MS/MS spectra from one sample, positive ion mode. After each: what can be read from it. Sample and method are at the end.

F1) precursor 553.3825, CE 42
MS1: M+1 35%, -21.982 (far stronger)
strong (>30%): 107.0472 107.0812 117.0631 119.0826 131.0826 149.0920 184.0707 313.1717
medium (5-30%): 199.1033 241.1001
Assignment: No annotation. Retention time: 10.6 min.

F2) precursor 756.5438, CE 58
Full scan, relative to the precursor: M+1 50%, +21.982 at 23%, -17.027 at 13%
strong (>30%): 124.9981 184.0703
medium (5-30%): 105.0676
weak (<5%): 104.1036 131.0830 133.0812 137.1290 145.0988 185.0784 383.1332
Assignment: Tentative composition C42H79NO8P+. A better scan would help confirm this. Retention time: 10.8 min.

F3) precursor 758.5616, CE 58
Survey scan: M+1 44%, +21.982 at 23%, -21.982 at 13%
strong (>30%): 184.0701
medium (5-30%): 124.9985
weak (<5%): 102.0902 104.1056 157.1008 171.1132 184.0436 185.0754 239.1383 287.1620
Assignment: Composition C42H81NO8P+; not identified further. A better scan would help confirm this. Retention time: 10.7 min.

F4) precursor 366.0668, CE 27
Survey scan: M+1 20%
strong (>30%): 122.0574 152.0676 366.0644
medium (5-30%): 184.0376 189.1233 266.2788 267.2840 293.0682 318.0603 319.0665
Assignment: No confident match or formula. Retention time: 10.8 min.

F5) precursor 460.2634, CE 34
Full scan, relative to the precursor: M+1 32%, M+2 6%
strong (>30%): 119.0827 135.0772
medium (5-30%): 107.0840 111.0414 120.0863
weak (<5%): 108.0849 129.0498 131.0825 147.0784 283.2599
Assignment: Composition C26H38NO6+; not identified further. A better scan would help confirm this. Much of the strong signal is not assigned to this ion. Retention time: 12.3 min.

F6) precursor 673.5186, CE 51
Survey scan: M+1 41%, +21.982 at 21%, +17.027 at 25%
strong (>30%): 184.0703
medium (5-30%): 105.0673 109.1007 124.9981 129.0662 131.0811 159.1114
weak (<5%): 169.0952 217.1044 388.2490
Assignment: Tentative composition C37H74N2O6P+. A better scan would help confirm this. Retention time: 10.6 min.

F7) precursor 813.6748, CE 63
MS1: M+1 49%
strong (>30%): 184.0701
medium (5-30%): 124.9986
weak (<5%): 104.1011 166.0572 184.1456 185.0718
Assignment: Composition C47H94N2O6P+; not identified further. A better scan would help confirm this. Retention time: 12.1 min.

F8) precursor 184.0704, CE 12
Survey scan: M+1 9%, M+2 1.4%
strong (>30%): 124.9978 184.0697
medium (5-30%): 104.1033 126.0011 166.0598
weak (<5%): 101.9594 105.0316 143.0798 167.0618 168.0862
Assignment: Precursor loses H2O to 166.0598, C3H9N to 124.9978. Candidate ion formulas, none certain: C7H10N3O3+, score 0.94. If right, neutral C7H9N3O3, [M+H]+. If C7H10N3O3+: main product ions: 166.0598 C7H8N3O2+, 124.9978 C4HN2O3+. Retention time: 11.9 min.

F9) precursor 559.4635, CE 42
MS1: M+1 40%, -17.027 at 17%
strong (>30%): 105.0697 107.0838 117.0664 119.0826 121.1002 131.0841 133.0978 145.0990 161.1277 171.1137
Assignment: By mass alone: 145.0990 C11H13+, 131.0841 C10H11+, 121.1002 C9H13+, 107.0838 C8H11+, 105.0697 C8H9+. Retention time: 10.6 min.

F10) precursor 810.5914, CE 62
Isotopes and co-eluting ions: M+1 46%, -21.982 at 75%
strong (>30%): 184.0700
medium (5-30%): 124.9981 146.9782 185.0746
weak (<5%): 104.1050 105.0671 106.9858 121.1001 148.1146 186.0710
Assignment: Composition C46H85NO8P+; not identified further. A better scan would help confirm this. Retention time: 12.3 min.

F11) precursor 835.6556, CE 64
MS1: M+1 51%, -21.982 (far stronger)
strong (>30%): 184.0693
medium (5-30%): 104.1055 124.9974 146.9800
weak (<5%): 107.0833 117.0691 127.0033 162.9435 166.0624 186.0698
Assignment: Composition C47H93N2NaO6P+; not identified further. Another ion of the same compound would help confirm this. Retention time: 12.0 min.

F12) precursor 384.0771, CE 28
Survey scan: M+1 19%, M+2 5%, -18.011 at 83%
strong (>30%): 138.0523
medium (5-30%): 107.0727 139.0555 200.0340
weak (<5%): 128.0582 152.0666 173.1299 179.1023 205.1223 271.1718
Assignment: Tentative composition C16H16F2N3O4S+. A better scan would help confirm this. Retention time: 10.6 min.

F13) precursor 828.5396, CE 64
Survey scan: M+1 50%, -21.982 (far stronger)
strong (>30%): 184.0694
medium (5-30%): 105.0677 124.9981 126.1258 [C8H16N+] 146.9793 147.0775 [C8H12NaO+] 171.1105 250.2457 259.1400 [C11H25NaO3P+] 696.3776
Assignment: Tentative composition C46H80NNaO8P+. Another ion of the same compound would help confirm this. Retention time: 11.1 min.

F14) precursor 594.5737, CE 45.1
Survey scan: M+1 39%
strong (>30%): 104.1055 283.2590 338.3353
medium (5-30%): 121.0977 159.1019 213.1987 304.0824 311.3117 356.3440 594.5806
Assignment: By mass alone: 104.1055 C5H14NO+. Commonly read as 104.1055 (choline), though other structures fit. Retention time: 11.0 min.

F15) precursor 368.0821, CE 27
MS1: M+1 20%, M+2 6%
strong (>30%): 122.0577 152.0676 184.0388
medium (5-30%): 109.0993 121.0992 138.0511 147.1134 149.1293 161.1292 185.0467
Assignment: By mass alone: 121.0992 C9H13+. Retention time: 12.1 min.

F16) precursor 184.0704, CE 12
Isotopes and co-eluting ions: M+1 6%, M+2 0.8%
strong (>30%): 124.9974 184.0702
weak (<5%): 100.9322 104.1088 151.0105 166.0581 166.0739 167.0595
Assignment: Precursor loses C3H9N to 124.9974. Candidate ion formulas, none certain: C7H10N3O3+, score 0.76. If right, neutral C7H9N3O3, [M+H]+. Retention time: 10.8 min.

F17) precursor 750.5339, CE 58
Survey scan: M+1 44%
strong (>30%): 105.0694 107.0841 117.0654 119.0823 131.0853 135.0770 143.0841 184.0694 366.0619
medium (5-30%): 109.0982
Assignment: By mass alone: 143.0841 C11H11+, 131.0853 C10H11+, 107.0841 C8H11+, 105.0694 C8H9+. Retention time: 10.9 min.

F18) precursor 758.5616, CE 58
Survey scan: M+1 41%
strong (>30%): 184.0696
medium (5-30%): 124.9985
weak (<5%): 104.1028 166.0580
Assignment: Composition C42H81NO8P+; not identified further. A better scan would help confirm this. Retention time: 12.0 min.

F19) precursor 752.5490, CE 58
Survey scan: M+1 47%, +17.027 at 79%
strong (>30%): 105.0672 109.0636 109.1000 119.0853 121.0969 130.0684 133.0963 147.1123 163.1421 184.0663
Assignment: Tentative composition C43H79NO7P+. A better scan would help confirm this. Retention time: 11.1 min.

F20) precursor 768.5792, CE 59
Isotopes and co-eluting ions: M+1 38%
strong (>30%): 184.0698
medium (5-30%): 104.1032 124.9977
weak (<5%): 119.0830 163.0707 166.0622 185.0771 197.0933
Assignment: Tentative composition C44H81NO7P+. The selected precursor is its M+2 isotope peak. Retention time: 11.2 min.

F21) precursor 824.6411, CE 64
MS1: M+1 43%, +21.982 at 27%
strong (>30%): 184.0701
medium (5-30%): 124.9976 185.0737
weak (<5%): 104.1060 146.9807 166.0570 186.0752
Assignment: Tentative composition C48H89NO7P+. The selected precursor is its M+2 isotope peak. Retention time: 11.6 min.

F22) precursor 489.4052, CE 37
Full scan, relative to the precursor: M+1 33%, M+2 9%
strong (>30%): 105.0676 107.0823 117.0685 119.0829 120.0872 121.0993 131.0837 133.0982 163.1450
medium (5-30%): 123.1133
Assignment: By mass alone: 131.0837 C10H11+, 121.0993 C9H13+, 117.0685 C9H9+. Retention time: 10.7 min.

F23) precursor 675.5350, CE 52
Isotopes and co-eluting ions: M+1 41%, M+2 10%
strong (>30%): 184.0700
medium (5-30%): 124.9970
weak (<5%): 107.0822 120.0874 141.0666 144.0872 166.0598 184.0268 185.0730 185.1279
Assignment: Composition C37H76N2O6P+; not identified further. A better scan would help confirm this. Retention time: 10.5 min.

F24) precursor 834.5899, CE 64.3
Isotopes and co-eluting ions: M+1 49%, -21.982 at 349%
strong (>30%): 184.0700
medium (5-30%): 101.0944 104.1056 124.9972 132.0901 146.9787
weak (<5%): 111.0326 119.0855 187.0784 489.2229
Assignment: Composition C48H85NO8P+; not identified further. A better scan would help confirm this. Retention time: 11.9 min.

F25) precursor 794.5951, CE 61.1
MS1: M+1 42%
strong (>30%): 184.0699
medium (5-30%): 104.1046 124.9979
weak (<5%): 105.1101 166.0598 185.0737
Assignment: Tentative composition C46H83NO7P+. The selected precursor is its M+2 isotope peak. Retention time: 11.3 min.

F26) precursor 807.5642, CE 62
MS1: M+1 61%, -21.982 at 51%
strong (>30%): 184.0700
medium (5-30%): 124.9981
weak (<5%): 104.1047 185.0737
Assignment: Composition C46H81NO8P+; not identified further. The selected precursor is its M+1 isotope peak. Retention time: 11.0 min.

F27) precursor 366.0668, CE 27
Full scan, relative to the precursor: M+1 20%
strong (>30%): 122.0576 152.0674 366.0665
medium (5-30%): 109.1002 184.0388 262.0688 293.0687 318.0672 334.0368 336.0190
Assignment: Composition C16H14F2N3O3S+; not identified further. Retention time: 12.0 min.

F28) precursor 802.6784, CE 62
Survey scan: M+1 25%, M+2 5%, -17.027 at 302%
strong (>30%): 184.0703 [C7H10N3O3+]
medium (5-30%): 124.9976 [C4HN2O3+]
weak (<5%): 104.1043 125.9991 166.0604 185.0732
Assignment: A weak lead: SM 40:2;O2, C45H89N2O6P, [M+NH4]+. Another ion of the same compound would help confirm this. Retention time: 12.0 min.

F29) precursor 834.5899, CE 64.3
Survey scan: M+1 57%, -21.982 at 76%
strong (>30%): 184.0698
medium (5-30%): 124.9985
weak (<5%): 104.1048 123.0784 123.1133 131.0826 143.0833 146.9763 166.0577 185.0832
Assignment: Composition C48H85NO8P+; not identified further. A better scan would help confirm this. Retention time: 11.2 min.

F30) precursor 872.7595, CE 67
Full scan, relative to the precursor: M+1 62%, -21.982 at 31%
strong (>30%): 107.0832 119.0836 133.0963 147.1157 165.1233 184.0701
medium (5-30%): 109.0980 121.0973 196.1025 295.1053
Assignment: By mass alone: 147.1157 C11H15+, 119.0836 C9H11+. Retention time: 11.8 min.

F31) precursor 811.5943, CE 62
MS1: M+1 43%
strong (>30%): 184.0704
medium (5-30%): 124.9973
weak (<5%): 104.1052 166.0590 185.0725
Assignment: Composition C46H85NO8P+; not identified further. Class: Glycerophospholipids. The selected precursor is its M+1 isotope peak. Retention time: 11.3 min.

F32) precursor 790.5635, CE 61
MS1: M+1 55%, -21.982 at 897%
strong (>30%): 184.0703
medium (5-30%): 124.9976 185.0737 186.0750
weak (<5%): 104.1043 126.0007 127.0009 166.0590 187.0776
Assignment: Composition C44H82NNaO7P+; not identified further. Another ion of the same compound would help confirm this. Retention time: 11.1 min.

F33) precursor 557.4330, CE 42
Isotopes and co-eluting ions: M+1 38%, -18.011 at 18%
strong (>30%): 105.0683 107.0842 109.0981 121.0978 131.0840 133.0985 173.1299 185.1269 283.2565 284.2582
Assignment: By mass alone: 131.0840 C10H11+, 107.0842 C8H11+, 105.0683 C8H9+. Retention time: 10.6 min.

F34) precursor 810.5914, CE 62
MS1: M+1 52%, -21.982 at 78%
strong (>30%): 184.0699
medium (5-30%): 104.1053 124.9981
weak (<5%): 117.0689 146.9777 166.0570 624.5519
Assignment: Composition C46H85NO8P+; not identified further. A better scan would help confirm this. Retention time: 11.7 min.

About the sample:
Organism: Homo sapiens
Instrument: Agilent 6550 QTOF
Clinical group: unexplained infertility
Method: RPLC positive mode
Material: follicular fluid
Sample: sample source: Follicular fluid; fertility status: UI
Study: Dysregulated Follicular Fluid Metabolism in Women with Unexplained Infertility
